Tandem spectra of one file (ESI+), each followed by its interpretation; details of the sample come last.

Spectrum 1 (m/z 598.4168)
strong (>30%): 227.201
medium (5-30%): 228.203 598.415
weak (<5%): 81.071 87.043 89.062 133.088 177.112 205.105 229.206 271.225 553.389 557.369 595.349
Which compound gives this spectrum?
Best ion formula, uncertain: C29H60NO11+. Another ion of the same compound would help confirm this. (p = 0.71). It comes off at 323 s.
Fragment ions: m/z 598.415 C29H60NO11+ (precursor); m/z 227.201 C14H27O2+

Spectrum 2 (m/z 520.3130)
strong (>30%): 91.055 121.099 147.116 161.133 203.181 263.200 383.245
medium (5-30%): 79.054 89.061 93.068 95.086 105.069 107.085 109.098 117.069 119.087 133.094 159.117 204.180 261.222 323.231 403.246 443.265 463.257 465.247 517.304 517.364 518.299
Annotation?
Best ion formula, uncertain: C25H46NO10+. It comes off at 264 s.

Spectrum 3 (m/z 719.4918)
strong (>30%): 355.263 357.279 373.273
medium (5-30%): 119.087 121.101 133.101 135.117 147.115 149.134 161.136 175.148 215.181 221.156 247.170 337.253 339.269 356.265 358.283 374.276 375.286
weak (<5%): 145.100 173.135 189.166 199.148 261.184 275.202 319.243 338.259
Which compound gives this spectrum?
By mass alone: 135.117 C10H15+, 133.101 C10H13+, 121.101 C9H13+. No confident formula. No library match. It comes off at 246 s.

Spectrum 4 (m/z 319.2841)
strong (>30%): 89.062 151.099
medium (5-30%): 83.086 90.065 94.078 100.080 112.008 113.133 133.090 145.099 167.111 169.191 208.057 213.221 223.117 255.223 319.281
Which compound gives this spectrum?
Ion C18H39O4+, likely [M+H]+ of C18H38O4; structure open. Much of the strong signal is not assigned to this ion. It comes off at 324 s.

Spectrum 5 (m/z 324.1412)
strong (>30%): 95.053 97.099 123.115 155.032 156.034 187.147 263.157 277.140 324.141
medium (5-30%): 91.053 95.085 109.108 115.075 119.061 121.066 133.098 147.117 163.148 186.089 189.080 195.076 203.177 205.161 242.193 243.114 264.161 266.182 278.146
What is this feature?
By mass alone: 147.117 C11H15+, 133.098 C5H13N2O2+, 119.061 C7H7N2+. No confident formula. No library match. It comes off at 235 s.

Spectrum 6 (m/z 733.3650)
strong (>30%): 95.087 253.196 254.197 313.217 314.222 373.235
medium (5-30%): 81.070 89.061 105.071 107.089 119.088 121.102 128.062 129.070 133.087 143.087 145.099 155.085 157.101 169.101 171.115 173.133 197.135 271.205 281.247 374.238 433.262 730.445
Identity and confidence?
By mass alone: 173.133 C13H17+, 169.101 C13H13+, 157.101 C12H13+, 155.085 C12H11+, 133.087 C6H13O3+, 129.070 C10H9+, 121.102 C9H13+, 81.070 C6H9+. Often a marker: 133.087 (polyethylene glycol unit); isomers are possible. No confident formula. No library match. It comes off at 266 s.

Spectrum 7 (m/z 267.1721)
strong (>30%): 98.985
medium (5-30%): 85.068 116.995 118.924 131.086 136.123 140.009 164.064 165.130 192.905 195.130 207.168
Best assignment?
Ion C12H28O4P+, likely [M+H]+ of C12H27O4P; structure open. Class: Organic phosphoric acids and derivatives. (p = 0.87). It comes off at 237 s.
Candidates for C12H27O4P [M+H]+, with the chance of each: Tributyl phosphate, CCCCOP(=O)(OCCCC)OCCCC: 22%; not listed: 78%
Fragment ions: m/z 131.086 C10H11+; m/z 98.985 H4O4P+

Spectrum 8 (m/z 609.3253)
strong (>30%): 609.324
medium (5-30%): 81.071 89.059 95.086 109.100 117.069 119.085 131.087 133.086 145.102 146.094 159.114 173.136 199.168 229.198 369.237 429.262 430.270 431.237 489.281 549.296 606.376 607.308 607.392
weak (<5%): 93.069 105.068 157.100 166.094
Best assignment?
Best ion formula, uncertain: C30H50NaO11+. (p = 0.57). It comes off at 281 s.
Fragment ions: m/z 609.324 C30H50NaO11+ (precursor); m/z 489.281 C26H42NaO7+; m/z 430.270 C24H39NaO5+•; m/z 429.262 C24H38NaO5+; m/z 145.102 C11H13+; m/z 133.086 C6H13O3+; m/z 119.085 C9H11+; m/z 117.069 C9H9+; m/z 109.100 C8H13+; m/z 95.086 C7H11+; m/z 93.069 C7H9+; m/z 89.059 C4H9O2+

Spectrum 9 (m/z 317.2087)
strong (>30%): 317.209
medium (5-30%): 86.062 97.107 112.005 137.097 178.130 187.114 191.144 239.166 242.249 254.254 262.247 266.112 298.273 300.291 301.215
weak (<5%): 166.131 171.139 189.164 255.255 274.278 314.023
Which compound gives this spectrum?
Composition C18H30NaO3+; not identified further. Another ion of the same compound would help confirm this. It comes off at 288 s.

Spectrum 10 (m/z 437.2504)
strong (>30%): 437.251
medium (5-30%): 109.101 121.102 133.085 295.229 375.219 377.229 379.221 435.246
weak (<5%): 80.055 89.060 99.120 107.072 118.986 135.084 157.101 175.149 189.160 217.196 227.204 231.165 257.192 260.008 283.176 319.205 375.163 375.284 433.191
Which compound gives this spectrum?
Best ion formula, uncertain: C22H38NaO7+. It comes off at 267 s.

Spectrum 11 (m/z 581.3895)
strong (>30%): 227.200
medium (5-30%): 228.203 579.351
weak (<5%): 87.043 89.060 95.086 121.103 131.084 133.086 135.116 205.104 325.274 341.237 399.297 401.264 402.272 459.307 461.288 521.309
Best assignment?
Tentatively CCCCCCCCCCCC(=O)OCCOCCOCCOCCOCCOCCOCCOCCC(=O)O or a related isomer (C29H56O11, [M+H]+). (p = 0.51). It comes off at 322 s.
Candidates for C29H56O11 [M+H]+, with the chance of each: CCCCCCCCCCCC(=O)OCCOCCOCCOCCOCCOCCOCCOCCC(=O)O: 35%; CCCCCCCCCCCC(=O)OCCOCCOCCOCCOCCOCCOCCOCC(=O)OC: 14%; not listed: 51%
Fragment ions: m/z 227.200 C14H27O2+

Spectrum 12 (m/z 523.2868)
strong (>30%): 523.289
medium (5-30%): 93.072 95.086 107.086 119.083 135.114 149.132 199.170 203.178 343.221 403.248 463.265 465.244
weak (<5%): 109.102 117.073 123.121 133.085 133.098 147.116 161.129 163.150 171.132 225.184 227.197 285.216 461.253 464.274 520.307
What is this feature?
Best ion formula, uncertain: C26H44NaO9+. It comes off at 275 s.

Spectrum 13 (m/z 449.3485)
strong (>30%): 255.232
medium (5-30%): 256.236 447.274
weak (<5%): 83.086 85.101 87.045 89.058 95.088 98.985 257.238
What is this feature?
Ion C24H49O7+, likely [M+H]+ of C24H48O7; structure open. Class: Fatty Acyls. (p = 0.82). It comes off at 346 s.
Candidates for C24H48O7 [M+H]+, with the chance of each: CCCCCCCCCCCCCC(=O)OCCOCCOCCOCCOCCO: 46%; not listed: 54%
Fragment ions: m/z 255.232 C16H31O2+

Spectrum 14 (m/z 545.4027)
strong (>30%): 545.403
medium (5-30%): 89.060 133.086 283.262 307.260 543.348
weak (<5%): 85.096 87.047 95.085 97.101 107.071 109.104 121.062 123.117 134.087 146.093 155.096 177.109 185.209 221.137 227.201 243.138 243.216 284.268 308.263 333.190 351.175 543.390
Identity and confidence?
By mass alone: 133.086 C6H13O3+, 123.117 C9H15+, 97.101 C7H13+, 95.085 C7H11+, 89.060 C4H9O2+. Often a marker: 133.086 (polyethylene glycol unit), 89.060 (polyethylene glycol unit); isomers are possible. No confident formula. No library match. It comes off at 362 s.

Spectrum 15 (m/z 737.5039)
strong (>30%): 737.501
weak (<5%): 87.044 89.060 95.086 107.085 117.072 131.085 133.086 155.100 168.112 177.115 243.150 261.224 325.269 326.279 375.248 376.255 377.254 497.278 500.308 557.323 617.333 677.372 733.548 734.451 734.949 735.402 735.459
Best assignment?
By mass alone: 133.086 C6H13O3+, 131.085 C10H11+, 95.086 C7H11+, 89.060 C4H9O2+, 87.044 C4H7O2+. Often a marker: 133.086 (polyethylene glycol unit), 89.060 (polyethylene glycol unit); isomers are possible. No confident formula. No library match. It comes off at 311 s.

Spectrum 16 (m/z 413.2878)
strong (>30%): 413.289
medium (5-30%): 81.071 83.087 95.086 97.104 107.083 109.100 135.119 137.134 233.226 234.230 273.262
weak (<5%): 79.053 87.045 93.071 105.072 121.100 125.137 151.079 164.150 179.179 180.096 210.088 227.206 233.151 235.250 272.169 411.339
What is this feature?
By mass alone: 95.086 C7H11+. No confident formula. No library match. It comes off at 359 s.

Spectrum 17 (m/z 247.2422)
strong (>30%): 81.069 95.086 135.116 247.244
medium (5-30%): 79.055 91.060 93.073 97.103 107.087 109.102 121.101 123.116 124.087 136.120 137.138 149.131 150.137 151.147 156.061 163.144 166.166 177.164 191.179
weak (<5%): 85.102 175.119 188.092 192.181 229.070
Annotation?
Losses from the precursor: C4H8 to 191.179. By mass alone: 151.147 C11H19+, 121.101 C9H13+, 95.086 C7H11+, 85.102 C6H13+, 81.069 C6H9+. No confident formula. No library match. It comes off at 317 s.

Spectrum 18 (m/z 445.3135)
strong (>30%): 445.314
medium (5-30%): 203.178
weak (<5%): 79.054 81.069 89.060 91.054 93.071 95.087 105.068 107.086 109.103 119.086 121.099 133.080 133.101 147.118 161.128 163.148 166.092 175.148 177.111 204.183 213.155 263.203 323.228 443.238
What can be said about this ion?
Composition C22H46NaO7+; not identified further. Another ion of the same compound would help confirm this. It comes off at 267 s.

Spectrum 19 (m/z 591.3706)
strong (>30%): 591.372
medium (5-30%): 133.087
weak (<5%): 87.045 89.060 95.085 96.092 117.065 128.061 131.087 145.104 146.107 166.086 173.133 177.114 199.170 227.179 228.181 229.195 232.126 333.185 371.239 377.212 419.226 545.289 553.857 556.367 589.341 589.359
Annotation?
[M+Na]+ of C28H56O11; best candidate, uncertain: CCCCCCCCCC(=O)OCCOCCOCCOCCOCCOCCOCCOCCOCCO. Another ion of the same compound would help confirm this. (p = 0.60). It comes off at 259 s.
Fragment ions: m/z 591.372 C28H56NaO11+ (precursor); m/z 419.226 C18H36NaO9+; m/z 371.239 C18H36NaO6+; m/z 229.195 C17H25+; m/z 227.179 C17H23+; m/z 199.170 C12H23O2+; m/z 173.133 C13H17+; m/z 133.087 C6H13O3+; m/z 128.061 C10H8+•; m/z 95.085 C7H11+; m/z 89.060 C4H9O2+; m/z 87.045 C4H7O2+

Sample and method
Organism: Homo sapiens
MS platform: maXis
Method: maXis QTOF LC-MS
Dataset: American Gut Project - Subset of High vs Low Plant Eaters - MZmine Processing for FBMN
